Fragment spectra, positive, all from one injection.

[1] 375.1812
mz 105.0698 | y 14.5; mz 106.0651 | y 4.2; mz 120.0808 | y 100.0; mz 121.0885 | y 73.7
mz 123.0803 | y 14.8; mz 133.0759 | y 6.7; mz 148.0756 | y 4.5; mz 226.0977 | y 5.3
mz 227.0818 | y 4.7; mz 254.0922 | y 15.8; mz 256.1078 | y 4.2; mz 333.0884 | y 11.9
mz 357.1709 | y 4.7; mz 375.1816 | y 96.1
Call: Likely formula C22H22N4O2 ([M+H]+, ion C22H23N4O2+). It comes off at 393 s.
Fragment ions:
- m/z 105.0698 C8H9+
- m/z 106.0651 C7H8N+
- m/z 120.0808 C8H10N+
- m/z 121.0885 C8H11N+•
- m/z 123.0803 C8H11O+
- m/z 133.0759 C8H9N2+
- m/z 148.0756 C9H10NO+
- m/z 226.0977 C13H12N3O+
- m/z 227.0818 C13H11N2O2+
- m/z 254.0922 C14H12N3O2+
- m/z 256.1078 C14H14N3O2+
- m/z 357.1709 C22H21N4O+ (loss of H2O)
- m/z 375.1816 precursor
Chance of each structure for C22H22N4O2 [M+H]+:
- 4,6-bis[(2,4-dimethylphenyl)diazenyl]benzene-1,3-diol, Cc1ccc(N=Nc2cc(N=Nc3ccc(C)cc3C)c(O)cc2O)c(C)c1 (0.10)
- Cc1ccc(NN=c2ccc(=O)c(=NNc3ccc(C)cc3C)c2=O)c(C)c1 (0.10)
- none of these (0.80)

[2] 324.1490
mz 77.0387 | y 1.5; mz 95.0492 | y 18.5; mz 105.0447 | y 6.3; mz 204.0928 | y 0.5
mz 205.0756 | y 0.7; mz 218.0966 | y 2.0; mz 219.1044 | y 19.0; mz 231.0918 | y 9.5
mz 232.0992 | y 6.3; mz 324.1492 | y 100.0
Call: Tentatively N-phenyl-4-phenyldiazenylnaphthalen-1-amine, c1ccc(N=Nc2ccc(Nc3ccccc3)c3ccccc23)cc1 (C22H17N3, [M+H]+). It comes off at 375 s.
Fragment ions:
- m/z 77.0387 C6H5+
- m/z 105.0447 C6H5N2+
- m/z 218.0966 C16H12N+
- m/z 219.1044 C16H13N+•
- m/z 231.0918 C16H11N2+ (loss of C6H7N)
- m/z 232.0992 C16H12N2+•
- m/z 324.1492 precursor
Chance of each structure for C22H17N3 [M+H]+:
- N-phenyl-4-phenyldiazenylnaphthalen-1-amine, c1ccc(N=Nc2ccc(Nc3ccccc3)c3ccccc23)cc1 (0.58)
- (2,5-diphenyl-1H-pyrrol-3-yl)-phenyldiazene, c1ccc(N=Nc2cc(-c3ccccc3)[nH]c2-c2ccccc2)cc1 (0.18)
- none of these (0.24)

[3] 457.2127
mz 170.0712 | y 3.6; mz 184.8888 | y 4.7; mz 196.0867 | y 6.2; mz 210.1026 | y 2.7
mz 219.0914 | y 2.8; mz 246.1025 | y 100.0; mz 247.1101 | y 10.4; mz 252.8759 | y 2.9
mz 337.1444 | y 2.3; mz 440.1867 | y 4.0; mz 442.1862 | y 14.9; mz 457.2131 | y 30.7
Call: Tentatively Sudan Black B, CC1(C)Nc2cccc3c(N=Nc4ccc(N=Nc5ccccc5)c5ccccc45)ccc(c23)N1 (C29H24N6, [M+H]+). It comes off at 431 s.
Fragment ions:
- m/z 196.0867 C12H10N3+
- m/z 246.1025 C16H12N3+
- m/z 247.1101 C16H13N3+•
- m/z 440.1867 C29H22N5+ (loss of NH3)
- m/z 457.2131 precursor
Chance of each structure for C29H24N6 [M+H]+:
- Sudan Black B, CC1(C)Nc2cccc3c(N=Nc4ccc(N=Nc5ccccc5)c5ccccc45)ccc(c23)N1 (0.67)
- CC1(C)Nc2cccc3ccc(N=Nc4ccc(N=Nc5ccccc5)c5ccccc45)c(c23)N1 (0.08)
- none of these (0.25)

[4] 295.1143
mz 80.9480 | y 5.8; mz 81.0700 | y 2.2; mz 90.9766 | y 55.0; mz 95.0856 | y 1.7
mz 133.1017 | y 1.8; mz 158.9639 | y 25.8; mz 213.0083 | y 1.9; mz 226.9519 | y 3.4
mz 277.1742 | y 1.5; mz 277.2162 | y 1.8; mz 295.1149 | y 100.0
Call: Tentative composition C13H20NaO6+. Another ion of the same compound would help confirm this. It comes off at 210 s.

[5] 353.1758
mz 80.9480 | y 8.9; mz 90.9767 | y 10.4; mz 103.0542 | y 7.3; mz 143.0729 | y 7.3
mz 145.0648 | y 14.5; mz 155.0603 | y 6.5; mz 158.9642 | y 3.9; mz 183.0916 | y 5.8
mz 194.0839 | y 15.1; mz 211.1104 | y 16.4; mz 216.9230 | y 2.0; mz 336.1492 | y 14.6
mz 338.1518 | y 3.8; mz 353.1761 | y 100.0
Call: Tentative composition C23H21N4+. It comes off at 315 s.
Fragment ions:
- m/z 103.0542 C8H7+
- m/z 143.0729 C10H9N+•
- m/z 155.0603 C10H7N2+
- m/z 183.0916 C12H11N2+
- m/z 194.0839 C13H10N2+•
- m/z 211.1104 C13H13N3+•
- m/z 336.1492 C23H18N3+ (loss of NH3)
- m/z 353.1761 precursor
Chance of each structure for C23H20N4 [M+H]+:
- 2,2-dipyridin-3-yl-1-(2-pyridin-3-ylphenyl)ethanamine, NC(c1ccccc1-c1cccnc1)C(c1cccnc1)c1cccnc1 (0.14)
- N=C(N)N(c1ccc(N)c2ccccc12)c1ccc2c3c(cccc13)CC2 (0.11)
- N=C(N)N(c1ccc2cccc3c2c1CC3)c1ccc(N)c2ccccc12 (0.09)
- none of these (0.66)

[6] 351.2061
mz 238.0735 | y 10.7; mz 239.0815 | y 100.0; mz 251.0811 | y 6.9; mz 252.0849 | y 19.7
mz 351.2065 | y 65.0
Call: Likely formula C22H26N2O2 ([M+H]+, ion C22H27N2O2+). Likely class: Anthracenes. It comes off at 379 s.
Fragment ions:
- m/z 238.0735 C14H10N2O2+•
- m/z 239.0815 C14H11N2O2+
- m/z 251.0811 C15H11N2O2+
- m/z 351.2065 precursor
Chance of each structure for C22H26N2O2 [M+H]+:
- 1-amino-4-(octylamino)anthracene-9,10-dione, CCCCCCCCNc1ccc(N)c2c1C(=O)c1ccccc1C2=O (0.13)
- CCCCC(CC)CNc1ccc(N)c2c1C(=O)c1ccccc1C2=O (in silico) (0.03)
- none of these (0.84)

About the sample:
Species: Homo sapiens
Acquired on: Q Exactive
Extract: methanol-water (1:1)
Clinical group: no disease reported
Material: tooth powder
Method: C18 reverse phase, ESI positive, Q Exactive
Dataset: phase2 1000 teeth
Keywords: Teeth, Stains
